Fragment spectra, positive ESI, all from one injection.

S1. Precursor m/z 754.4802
(86.096;16.9) (87.044;19.1)[C4H7O2+] (89.060;100.0)[C4H9O2+] (131.070;10.2)[C6H11O3+] (133.086;77.8) (177.112;19.0)[C8H17O4+] (183.149;9.7) (215.139;16.5) (230.114;21.7) (269.151;8.6)
C33H72NO17+; most likely C33H68O17 as [M+NH4]+. No structure assigned. Confidence 0.72. Eluted at 5.1 min.
Ranked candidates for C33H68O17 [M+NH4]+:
  0.38 COCCOCCOCCOCCOCCOCCOCCOCCOCCOCCOCCOCCOCCOCCOCCOCCO
  0.21 OCCCOCCOCCOCCOCCOCCOCCOCCOCCOCCOCCOCCOCCOCCOCCOCCO
  0.41 none of these

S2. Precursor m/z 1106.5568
(226.156;21.6)[C11H20N3O2+] (233.129;25.2)[C13H17N2O2+] (308.198;26.9)[C16H26N3O3+] (638.352;25.2) (639.355;33.4) (714.352;21.0) (731.377;33.7) (852.483;31.4) (853.485;100.0) (892.496;34.4)
C53H76N11O15+; most likely C53H75N11O15 as [M+H]+. No structure assigned. This scan alone may not settle the call. Confidence 0.78. Eluted at 5.0 min.

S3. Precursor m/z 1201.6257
(155.081;23.1)[C7H11N2O2+] (183.149;36.6)[C10H19N2O+] (331.162;29.4) (337.224;73.3)[C17H29N4O3+] (365.219;54.1) (594.326;35.5) (695.373;80.5) (871.471;23.7) (939.492;38.5) (1201.623;100.0)[C59H85N12O15+ precursor]
Tentatively CCC(C)C(NC(=O)C1CCCN1C(=O)CNC(=O)C1CCCN1C(=O)C(Cc1ccccc1)NC(=O)C1CCCN1C(=O)C(N)Cc1ccc(O)cc1)C(=O)N1CCCC1C(=O)NC(CC(N)=O)C(=O)NC(CO)C(=O)NC(CC(C)C)C(=O)O or a related isomer (C59H84N12O15, [M+H]+). Confidence 0.50. Eluted at 5.1 min.

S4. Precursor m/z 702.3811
(86.096;32.2)[C5H12N+] (169.134;92.7)[C9H17N2O+] (197.128;100.0)[C10H17N2O2+] (229.155;18.0)[C11H21N2O3+] (244.129;15.2)[C10H18N3O4+] (310.212;71.0)[C16H28N3O3+] (409.281;36.1) (431.262;22.8) (574.319;35.0)[C24H44N7O9+] (702.381;90.3)[C29H52N9O11+ precursor]
Tentative composition C29H52N9O11+. Confidence 0.56. Eluted at 5.1 min.

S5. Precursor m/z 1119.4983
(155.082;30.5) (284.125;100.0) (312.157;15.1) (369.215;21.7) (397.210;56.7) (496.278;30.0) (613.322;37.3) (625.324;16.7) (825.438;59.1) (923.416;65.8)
By mass alone: 155.082 C7H11N2O2+. Eluted at 5.1 min.

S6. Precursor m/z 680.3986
(86.096;7.1)[C5H12N+] (87.044;12.1)[C4H7O2+] (89.060;45.8) (133.086;25.0) (147.077;15.2)[C5H11N2O3+] (169.134;10.5)[C9H17N2O+] (177.112;5.1) (244.129;100.0)[C10H18N3O4+] (338.208;11.2)[C17H28N3O4+] (440.251;8.7)[C20H34N5O6+]
C32H54N7O9+; most likely C32H53N7O9 as [M+H]+. No structure assigned. This scan alone may not settle the call. Confidence 0.77. Eluted at 5.1 min.

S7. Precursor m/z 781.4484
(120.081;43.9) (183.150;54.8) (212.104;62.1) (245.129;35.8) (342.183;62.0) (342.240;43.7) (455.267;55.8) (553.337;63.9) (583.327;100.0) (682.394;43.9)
By mass alone: 120.081 C8H10N+. Eluted at 5.1 min.

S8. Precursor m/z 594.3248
(127.087;12.7)[C6H11N2O+] (136.076;11.7)[C8H10NO+] (155.082;61.3)[C7H11N2O2+] (183.149;75.4)[C10H19N2O+] (230.114;78.6)[C9H16N3O4+] (240.171;15.1)[C12H22N3O2+] (252.135;29.1)[C12H18N3O3+] (337.224;100.0)[C17H29N4O3+] (365.218;58.5) (594.324;17.8)[C27H44N7O8+ precursor]
Tentatively CCC(C)C(NC(=O)C1CCCN1C(=O)CNC(=O)C1CCCN1)C(=O)N1CCCC1C(=O)NC(CC(N)=O)C(=O)O or a related isomer (C27H43N7O8, [M+H]+). Confidence 0.52. Eluted at 5.1 min.
Ranked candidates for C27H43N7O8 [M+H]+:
  0.40 CCC(C)C(NC(=O)C1CCCN1C(=O)CNC(=O)C1CCCN1)C(=O)N1CCCC1C(=O)NC(CC(N)=O)C(=O)O
  0.04 CC(C)CC(NC(=O)C1CCCN1C(=O)CNC(=O)C1CCCN1)C(=O)N1CCCC1C(=O)NC(CC(N)=O)C(=O)O (in silico)
  0.56 none of these

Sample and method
Sample origin: Escherichia coli
Instrument: Orbitrap ID-X
Extract: XAD resin
Method: Orbitrap ID-X LC-MS/MS
Data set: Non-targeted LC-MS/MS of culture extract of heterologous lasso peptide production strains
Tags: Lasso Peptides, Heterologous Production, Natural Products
